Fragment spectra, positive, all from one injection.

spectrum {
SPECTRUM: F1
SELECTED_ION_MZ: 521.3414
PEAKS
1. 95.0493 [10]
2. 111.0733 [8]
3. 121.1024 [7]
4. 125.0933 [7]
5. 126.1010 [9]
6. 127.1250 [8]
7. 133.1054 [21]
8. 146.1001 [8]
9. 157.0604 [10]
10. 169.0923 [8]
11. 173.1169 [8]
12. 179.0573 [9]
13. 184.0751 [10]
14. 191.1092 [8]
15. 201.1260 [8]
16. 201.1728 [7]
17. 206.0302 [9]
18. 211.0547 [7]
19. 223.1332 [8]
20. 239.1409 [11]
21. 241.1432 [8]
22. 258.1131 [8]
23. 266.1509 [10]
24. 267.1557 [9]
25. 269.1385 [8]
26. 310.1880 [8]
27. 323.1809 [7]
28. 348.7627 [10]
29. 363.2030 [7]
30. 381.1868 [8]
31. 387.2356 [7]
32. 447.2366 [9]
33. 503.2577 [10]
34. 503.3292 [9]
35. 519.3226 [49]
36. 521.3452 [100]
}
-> Neutral losses: H2O to 503.3292. Small ions: 157.0604 C6H9N2O3+. Retention 4.5 min.

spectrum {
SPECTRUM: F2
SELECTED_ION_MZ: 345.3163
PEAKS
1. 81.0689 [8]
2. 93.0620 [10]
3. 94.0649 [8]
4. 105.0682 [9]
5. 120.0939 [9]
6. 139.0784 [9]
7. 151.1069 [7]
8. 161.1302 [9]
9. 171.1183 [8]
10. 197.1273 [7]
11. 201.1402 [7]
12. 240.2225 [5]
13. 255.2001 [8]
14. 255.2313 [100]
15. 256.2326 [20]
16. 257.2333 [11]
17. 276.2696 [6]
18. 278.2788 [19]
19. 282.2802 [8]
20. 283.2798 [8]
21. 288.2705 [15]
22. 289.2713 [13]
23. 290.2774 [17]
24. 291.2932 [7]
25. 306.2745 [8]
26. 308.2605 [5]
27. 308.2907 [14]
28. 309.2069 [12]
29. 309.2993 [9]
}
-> Small ions: 94.0649 C6H8N+. Retention 5.6 min.

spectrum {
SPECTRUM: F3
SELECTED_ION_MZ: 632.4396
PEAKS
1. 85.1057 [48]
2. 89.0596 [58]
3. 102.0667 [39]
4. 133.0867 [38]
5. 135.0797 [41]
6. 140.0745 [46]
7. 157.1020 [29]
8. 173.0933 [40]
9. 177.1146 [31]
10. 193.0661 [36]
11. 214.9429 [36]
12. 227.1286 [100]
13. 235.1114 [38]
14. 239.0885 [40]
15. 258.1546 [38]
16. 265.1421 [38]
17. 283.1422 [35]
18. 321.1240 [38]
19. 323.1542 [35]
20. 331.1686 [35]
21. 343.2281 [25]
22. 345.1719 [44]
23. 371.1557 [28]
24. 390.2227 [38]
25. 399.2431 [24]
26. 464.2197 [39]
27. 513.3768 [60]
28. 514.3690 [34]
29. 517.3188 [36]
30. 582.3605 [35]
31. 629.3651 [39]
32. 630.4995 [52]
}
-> Small ions: 157.1020 C12H13+, 133.0867 C6H13O3+, 89.0596 C4H9O2+. Retention 6.1 min.

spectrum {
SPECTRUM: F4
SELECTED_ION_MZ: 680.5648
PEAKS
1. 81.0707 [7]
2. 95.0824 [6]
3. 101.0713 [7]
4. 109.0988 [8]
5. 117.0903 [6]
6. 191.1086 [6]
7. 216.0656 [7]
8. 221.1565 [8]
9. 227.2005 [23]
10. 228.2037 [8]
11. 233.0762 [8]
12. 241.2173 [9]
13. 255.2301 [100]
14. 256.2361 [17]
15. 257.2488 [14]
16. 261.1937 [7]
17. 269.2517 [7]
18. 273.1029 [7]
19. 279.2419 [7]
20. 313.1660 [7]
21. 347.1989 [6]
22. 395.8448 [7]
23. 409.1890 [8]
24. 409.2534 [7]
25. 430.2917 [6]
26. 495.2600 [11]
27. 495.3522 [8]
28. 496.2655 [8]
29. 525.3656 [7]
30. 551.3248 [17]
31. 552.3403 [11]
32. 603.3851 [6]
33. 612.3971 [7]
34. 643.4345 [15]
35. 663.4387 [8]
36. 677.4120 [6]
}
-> Small ions: 101.0713 C4H9N2O+, 81.0707 C6H9+. Retention 9.0 min.

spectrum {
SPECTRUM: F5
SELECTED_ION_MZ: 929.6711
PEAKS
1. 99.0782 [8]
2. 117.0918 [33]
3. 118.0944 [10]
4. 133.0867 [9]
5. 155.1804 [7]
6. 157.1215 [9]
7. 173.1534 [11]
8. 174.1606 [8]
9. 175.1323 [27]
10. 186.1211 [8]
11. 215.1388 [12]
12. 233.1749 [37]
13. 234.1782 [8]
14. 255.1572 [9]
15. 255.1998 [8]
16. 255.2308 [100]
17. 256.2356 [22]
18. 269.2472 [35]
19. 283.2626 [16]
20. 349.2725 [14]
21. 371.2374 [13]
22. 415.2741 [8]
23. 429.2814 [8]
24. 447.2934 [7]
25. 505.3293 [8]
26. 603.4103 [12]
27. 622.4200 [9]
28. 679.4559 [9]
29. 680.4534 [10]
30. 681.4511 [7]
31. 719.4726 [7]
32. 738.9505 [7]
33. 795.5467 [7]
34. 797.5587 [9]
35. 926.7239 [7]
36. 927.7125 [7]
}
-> Small ions: 174.1606 C8H20N3O+, 155.1804 C11H23+, 133.0867 C6H13O3+, 117.0918 C6H13O2+. Retention 9.2 min.

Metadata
Organism or sample type: Homo sapiens
Instrument: maXis
Treatment: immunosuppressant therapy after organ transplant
Side: Right
Material: hand skin swab
Time: clinic visit
Clinical group: transplant recipients, chronic illness
Method: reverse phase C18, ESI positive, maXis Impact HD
Extract: methanol 100%
Study: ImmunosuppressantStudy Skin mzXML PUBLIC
